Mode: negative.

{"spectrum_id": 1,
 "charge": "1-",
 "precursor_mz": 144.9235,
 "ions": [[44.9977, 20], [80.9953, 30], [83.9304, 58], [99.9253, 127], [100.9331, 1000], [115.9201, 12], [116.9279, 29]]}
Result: Likely inorganic or metal-containing ion. (p = 0.80). Elutes at 752 s. CE 35.

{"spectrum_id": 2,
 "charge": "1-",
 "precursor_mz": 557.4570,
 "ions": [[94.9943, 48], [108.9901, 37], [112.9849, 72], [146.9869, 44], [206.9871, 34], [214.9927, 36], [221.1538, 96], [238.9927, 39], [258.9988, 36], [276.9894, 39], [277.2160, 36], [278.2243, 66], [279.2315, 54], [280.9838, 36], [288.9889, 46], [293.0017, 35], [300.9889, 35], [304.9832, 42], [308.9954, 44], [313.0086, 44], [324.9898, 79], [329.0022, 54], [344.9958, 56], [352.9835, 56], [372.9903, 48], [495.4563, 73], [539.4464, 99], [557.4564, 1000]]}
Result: Ion formula probably C36H61O4-. Elutes at 753 s. CE 35.

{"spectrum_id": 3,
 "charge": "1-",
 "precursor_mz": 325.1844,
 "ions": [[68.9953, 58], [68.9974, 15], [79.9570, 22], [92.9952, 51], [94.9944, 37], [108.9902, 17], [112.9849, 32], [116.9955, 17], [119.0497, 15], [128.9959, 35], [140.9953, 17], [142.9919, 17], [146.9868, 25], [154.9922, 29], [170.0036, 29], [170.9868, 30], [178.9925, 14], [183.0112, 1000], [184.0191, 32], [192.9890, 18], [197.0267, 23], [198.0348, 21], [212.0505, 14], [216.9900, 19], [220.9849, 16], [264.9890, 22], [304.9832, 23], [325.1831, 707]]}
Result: Ion C18H29O3S-, likely [M-H]- of C18H30O3S; structure open. A better scan would help confirm this. (p = 0.89). Elutes at 753 s. CE 35.
Candidates for C18H30O3S [M-H]-, with the chance of each: Dodecylbenzenesulfonic acid, CCCCCCCCCCCCc1ccc(S(=O)(=O)O)cc1: 8%; 4-dodecan-3-ylbenzenesulfonic acid, CCCCCCCCCC(CC)c1ccc(S(=O)(=O)O)cc1: 6%; something else: 86%
Fragment ions: m/z 183.0112 C8H7O3S-; m/z 325.1831 C18H29O3S- precursor

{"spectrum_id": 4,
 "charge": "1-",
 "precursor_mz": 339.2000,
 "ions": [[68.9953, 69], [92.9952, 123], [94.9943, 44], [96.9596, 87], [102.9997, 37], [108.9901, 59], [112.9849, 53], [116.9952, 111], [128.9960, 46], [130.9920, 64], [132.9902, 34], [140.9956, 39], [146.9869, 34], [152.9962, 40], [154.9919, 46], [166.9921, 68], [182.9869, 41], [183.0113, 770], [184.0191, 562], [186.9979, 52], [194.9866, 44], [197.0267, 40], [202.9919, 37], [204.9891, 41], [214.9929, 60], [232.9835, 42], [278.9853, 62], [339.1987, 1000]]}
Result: Ion C19H31O3S-, likely [M-H]- of C19H32O3S; structure open. A better scan would help confirm this. (p = 0.77). Elutes at 754 s. CE 35.
Candidates for C19H32O3S [M-H]-, with the chance of each: 4-tridecylbenzenesulfonic acid, CCCCCCCCCCCCCc1ccc(S(=O)(=O)O)cc1: 28%; 3-tridecylbenzenesulfonic acid, CCCCCCCCCCCCCc1cccc(S(=O)(=O)O)c1: 4%; something else: 68%
Fragment ions: m/z 183.0113 C8H7O3S-; m/z 184.0191 C8H8O3S-•; m/z 197.0267 C9H9O3S-; m/z 339.1987 C19H31O3S- precursor

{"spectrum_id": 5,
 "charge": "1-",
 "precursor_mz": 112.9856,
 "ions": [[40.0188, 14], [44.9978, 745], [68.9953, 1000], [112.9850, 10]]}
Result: [M-H]- of C2HF3O2, probably Trifluoroacetic acid, O=C(O)C(F)(F)F. Class: Carboxylic acids and derivatives. (p = 0.81). Elutes at 755 s. CE 35.
Candidates for C2HF3O2 [M-H]-, with the chance of each: Trifluoroacetic acid, O=C(O)C(F)(F)F: 81%; something else: 19%
Fragment ions: m/z 68.9953 CF3-; m/z 112.9850 C2F3O2- precursor

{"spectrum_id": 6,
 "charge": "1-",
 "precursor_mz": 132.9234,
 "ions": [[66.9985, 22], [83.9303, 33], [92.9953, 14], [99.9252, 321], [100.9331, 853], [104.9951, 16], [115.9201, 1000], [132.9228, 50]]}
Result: Likely inorganic or metal-containing ion. (p = 0.80). Elutes at 755 s. CE 35.

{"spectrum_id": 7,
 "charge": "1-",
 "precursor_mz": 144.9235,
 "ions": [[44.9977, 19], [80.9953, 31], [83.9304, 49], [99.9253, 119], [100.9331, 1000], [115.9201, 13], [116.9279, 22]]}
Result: Likely inorganic or metal-containing ion. (p = 0.80). Elutes at 755 s. CE 35.

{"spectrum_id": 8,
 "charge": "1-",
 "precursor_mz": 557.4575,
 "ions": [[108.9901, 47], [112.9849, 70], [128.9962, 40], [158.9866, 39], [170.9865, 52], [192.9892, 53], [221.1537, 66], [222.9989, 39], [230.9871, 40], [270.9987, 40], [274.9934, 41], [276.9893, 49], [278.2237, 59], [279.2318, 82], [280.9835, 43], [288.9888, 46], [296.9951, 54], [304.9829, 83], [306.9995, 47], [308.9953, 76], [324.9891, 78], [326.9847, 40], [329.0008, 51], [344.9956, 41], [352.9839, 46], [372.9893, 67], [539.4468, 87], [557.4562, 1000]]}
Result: Ion formula probably C36H61O4-. Elutes at 756 s. CE 35.

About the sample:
Species: Homo sapiens
Instrument: Thermo Orbitrap Fusion Lumos Tribrid
Study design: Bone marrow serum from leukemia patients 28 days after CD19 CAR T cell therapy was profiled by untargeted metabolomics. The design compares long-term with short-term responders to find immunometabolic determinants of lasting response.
Sample: time: day 28 after CAR T infusion; material: bone marrow serum; treatment: CD19 CAR T cell therapy; method: reversed-phase negative; clinical group: leukemia, long-term responder to CD19 CAR T therapy
Title: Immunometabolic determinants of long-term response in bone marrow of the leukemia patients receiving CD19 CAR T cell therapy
